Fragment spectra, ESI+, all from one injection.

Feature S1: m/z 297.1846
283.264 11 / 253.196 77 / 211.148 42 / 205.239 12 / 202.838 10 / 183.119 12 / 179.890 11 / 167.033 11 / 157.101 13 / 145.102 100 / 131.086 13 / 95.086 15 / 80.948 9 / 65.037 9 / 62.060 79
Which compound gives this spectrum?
Ion formula probably C20H25O2+. Observed at 438 s.
Fragment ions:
- 253.196 = C19H25+
- 211.148 = C16H19+
- 157.101 = C12H13+
- 145.102 = C11H13+
- 131.086 = C10H11+
- 95.086 = C7H11+

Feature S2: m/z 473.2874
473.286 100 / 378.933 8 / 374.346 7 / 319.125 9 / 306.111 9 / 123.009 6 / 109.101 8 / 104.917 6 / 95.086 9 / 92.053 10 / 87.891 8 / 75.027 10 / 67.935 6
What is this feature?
Ion formula probably C26H42NaO6+. This ion alone may not settle the call. Observed at 404 s.

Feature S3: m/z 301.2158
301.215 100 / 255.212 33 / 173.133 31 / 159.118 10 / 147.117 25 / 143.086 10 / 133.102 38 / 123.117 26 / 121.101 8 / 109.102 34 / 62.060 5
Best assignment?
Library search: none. No confident formula. Low-mass fragments fit 173.133 C13H17+, 159.118 C12H15+, 147.117 C11H15+, 143.086 C11H11+, 133.102 C10H13+, 123.117 C9H15+, 121.101 C9H13+, 109.102 C8H13+, 62.060 C2H8NO+. Observed at 430 s.

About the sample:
Source: Rattus norvegicus
Acquired on: Q Exactive
Preparation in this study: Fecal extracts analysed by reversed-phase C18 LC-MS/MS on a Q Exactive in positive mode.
Run details: setting: chronic disruption of rhythms; material: feces; treatment: control diet
Project: ONR Primary - Rat - fecal
Keywords: ONR, Stool, metabolomics, sleep, GNPS
Accession: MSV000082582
